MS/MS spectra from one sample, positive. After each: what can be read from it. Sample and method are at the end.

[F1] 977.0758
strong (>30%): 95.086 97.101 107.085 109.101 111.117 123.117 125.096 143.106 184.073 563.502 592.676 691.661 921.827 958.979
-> Fragments with one fitting formula: 123.117 C9H15+, 111.117 C8H15+, 109.101 C8H13+, 107.085 C8H11+, 97.101 C7H13+, 95.086 C7H11+. tR 73.8 min.

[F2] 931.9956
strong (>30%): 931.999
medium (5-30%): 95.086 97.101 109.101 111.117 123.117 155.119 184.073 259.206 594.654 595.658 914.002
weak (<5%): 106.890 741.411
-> Fragments with one fitting formula: 155.119 C8H15N2O+, 123.117 C9H15+, 111.117 C8H15+, 109.101 C8H13+, 97.101 C7H13+, 95.086 C7H11+. tR 73.9 min.

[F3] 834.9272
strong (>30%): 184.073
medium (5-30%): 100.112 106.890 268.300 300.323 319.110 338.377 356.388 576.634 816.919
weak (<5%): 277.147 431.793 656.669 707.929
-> Neutral losses: H2O to 816.919. Fragments with one fitting formula: 100.112 C6H14N+. tR 74.0 min.

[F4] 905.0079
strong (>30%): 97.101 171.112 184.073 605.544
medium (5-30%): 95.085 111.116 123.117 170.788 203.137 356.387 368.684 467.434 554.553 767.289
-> Fragments with one fitting formula: 123.117 C9H15+, 111.116 C8H15+, 97.101 C7H13+, 95.085 C7H11+. tR 74.2 min.

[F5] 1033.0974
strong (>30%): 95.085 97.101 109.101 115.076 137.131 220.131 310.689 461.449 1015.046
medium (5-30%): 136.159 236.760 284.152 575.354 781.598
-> Fragments with one fitting formula: 109.101 C8H13+, 97.101 C7H13+, 95.085 C7H11+. tR 74.2 min.

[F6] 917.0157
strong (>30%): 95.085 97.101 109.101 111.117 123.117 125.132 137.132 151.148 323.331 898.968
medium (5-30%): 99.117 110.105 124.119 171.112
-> Fragments with one fitting formula: 151.148 C11H19+, 137.132 C10H17+, 125.132 C9H17+, 123.117 C9H15+, 111.117 C8H15+, 109.101 C8H13+, 99.117 C7H15+, 97.101 C7H13+, 95.085 C7H11+. tR 74.2 min.

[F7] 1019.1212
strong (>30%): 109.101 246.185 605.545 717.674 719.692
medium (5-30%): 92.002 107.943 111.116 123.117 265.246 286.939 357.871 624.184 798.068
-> Fragments with one fitting formula: 123.117 C9H15+, 111.116 C8H15+, 109.101 C8H13+. tR 74.3 min.

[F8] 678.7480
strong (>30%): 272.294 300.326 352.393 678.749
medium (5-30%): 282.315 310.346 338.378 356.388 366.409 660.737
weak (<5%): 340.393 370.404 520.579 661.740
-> Formula candidates: C46H96NO+ (score 0.66, explains 95%). If C46H96NO+: main product ions: 660.737 C46H94N+, 520.579 C36H74N+, 370.404 C24H52NO+, 366.409 C25H52N+, 356.388 C23H50NO+, 352.393 C24H50N+, 340.393 C23H50N+, 338.378 C23H48N+, 310.346 C21H44N+, 300.326 C19H42NO+, 282.315 C19H40N+, 272.294 C17H38NO+. Neutral losses: H2O to 660.737. tR 74.3 min.

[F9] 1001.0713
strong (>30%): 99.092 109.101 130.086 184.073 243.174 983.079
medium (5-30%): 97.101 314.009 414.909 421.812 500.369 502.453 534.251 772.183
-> Fragments with one fitting formula: 109.101 C8H13+, 99.092 C5H11N2+, 97.101 C7H13+. tR 74.3 min.

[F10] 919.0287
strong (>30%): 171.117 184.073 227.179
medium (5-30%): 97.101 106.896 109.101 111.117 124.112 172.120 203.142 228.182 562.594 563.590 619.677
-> Fragments with one fitting formula: 171.117 C13H15+, 124.112 C8H14N+, 111.117 C8H15+, 109.101 C8H13+, 97.101 C7H13+. tR 74.4 min.

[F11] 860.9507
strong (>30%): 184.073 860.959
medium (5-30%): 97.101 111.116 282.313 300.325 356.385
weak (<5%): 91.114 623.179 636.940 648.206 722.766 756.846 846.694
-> Fragments with one fitting formula: 111.116 C8H15+, 97.101 C7H13+. tR 74.5 min.

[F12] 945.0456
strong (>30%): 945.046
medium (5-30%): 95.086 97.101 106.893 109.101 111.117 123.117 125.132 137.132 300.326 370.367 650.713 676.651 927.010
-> Fragments with one fitting formula: 125.132 C9H17+, 123.117 C9H15+, 111.117 C8H15+, 109.101 C8H13+, 97.101 C7H13+, 95.086 C7H11+. tR 74.6 min.

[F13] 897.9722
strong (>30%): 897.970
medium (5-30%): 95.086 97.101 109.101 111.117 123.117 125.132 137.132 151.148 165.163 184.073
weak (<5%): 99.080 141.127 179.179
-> Fragments with one fitting formula: 165.163 C12H21+, 151.148 C11H19+, 137.132 C10H17+, 125.132 C9H17+, 123.117 C9H15+, 111.117 C8H15+, 109.101 C8H13+, 97.101 C7H13+, 95.086 C7H11+. tR 74.6 min.

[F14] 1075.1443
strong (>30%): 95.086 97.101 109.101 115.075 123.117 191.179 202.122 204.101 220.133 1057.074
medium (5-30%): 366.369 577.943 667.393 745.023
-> Fragments with one fitting formula: 123.117 C9H15+, 109.101 C8H13+, 97.101 C7H13+, 95.086 C7H11+. tR 74.6 min.

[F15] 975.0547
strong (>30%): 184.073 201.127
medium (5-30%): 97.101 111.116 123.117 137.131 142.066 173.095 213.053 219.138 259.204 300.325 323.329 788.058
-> Fragments with one fitting formula: 142.066 C10H8N+, 123.117 C9H15+, 111.116 C8H15+, 97.101 C7H13+. tR 74.7 min.

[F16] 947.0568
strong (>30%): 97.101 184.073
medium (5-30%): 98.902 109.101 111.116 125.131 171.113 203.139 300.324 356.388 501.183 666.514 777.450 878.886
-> Fragments with one fitting formula: 111.116 C8H15+, 109.101 C8H13+, 97.101 C7H13+. tR 74.8 min.

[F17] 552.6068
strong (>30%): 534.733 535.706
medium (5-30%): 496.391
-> Tentative composition C37H78NO+. tR 74.8 min.

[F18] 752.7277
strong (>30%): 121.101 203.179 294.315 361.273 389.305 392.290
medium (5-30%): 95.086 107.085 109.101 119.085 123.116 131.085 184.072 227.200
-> Tentative composition C51H94NO2+. tR 74.9 min.

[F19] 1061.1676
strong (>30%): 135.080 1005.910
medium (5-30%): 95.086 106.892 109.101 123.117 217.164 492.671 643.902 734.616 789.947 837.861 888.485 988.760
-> Fragments with one fitting formula: 123.117 C9H15+, 109.101 C8H13+, 95.086 C7H11+. tR 74.9 min.

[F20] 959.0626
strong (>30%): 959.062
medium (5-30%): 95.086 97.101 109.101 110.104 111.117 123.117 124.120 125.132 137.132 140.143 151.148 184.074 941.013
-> Fragments with one fitting formula: 151.148 C11H19+, 140.143 C9H18N+, 137.132 C10H17+, 125.132 C9H17+, 123.117 C9H15+, 111.117 C8H15+, 109.101 C8H13+, 97.101 C7H13+, 95.086 C7H11+. tR 74.9 min.

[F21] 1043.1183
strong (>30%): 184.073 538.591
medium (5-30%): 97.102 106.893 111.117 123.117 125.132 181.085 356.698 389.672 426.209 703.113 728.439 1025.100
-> Fragments with one fitting formula: 125.132 C9H17+, 123.117 C9H15+, 111.117 C8H15+, 97.102 C7H13+. tR 75.0 min.

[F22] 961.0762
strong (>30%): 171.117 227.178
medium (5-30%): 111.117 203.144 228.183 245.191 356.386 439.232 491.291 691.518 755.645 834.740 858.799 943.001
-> Fragments with one fitting formula: 171.117 C13H15+, 111.117 C8H15+. tR 75.1 min.

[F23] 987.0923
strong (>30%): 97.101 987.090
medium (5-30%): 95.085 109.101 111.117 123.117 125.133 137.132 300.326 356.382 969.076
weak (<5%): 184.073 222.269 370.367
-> Fragments with one fitting formula: 137.132 C10H17+, 125.133 C9H17+, 123.117 C9H15+, 111.117 C8H15+, 109.101 C8H13+, 97.101 C7H13+, 95.085 C7H11+. tR 75.2 min.

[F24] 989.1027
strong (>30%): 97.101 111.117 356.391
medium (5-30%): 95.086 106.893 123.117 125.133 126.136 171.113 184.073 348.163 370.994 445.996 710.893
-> Fragments with one fitting formula: 125.133 C9H17+, 123.117 C9H15+, 111.117 C8H15+, 97.101 C7H13+, 95.086 C7H11+. tR 75.4 min.

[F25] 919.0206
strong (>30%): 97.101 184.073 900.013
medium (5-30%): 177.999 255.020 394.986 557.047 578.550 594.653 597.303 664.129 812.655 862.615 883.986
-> Neutral losses: H2O + NH3 to 883.986. Fragments with one fitting formula: 97.101 C7H13+. tR 75.4 min.

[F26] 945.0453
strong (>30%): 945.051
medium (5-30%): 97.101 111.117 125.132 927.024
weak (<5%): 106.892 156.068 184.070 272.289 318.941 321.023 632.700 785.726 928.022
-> Neutral losses: NH3 to 928.022. Fragments with one fitting formula: 125.132 C9H17+, 111.117 C8H15+, 97.101 C7H13+. tR 75.6 min.

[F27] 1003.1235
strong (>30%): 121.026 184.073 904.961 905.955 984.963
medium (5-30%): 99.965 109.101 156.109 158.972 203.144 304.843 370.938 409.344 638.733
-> Fragments with one fitting formula: 109.101 C8H13+. tR 75.7 min.

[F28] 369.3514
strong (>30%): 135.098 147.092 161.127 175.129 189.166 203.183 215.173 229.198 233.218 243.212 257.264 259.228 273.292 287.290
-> Tentative composition C27H45+. Much of the strong signal is not assigned to this ion. tR 75.8 min.

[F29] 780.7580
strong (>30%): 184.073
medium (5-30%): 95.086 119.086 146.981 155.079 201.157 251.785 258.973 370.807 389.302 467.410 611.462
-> Fragments with one fitting formula: 119.086 C9H11+, 95.086 C7H11+. tR 75.8 min.

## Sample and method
Source: Homo sapiens
Instrument: LTQ Orbitrap Velos
Preparation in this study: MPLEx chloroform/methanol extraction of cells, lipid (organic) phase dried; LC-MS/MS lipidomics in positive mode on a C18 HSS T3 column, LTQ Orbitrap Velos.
This injection: time: 36 h; method: lipidomics LC-MS/MS, HSST3 column, positive mode; material: primary lung fibroblasts; treatment: icMERS-CoV infection
Data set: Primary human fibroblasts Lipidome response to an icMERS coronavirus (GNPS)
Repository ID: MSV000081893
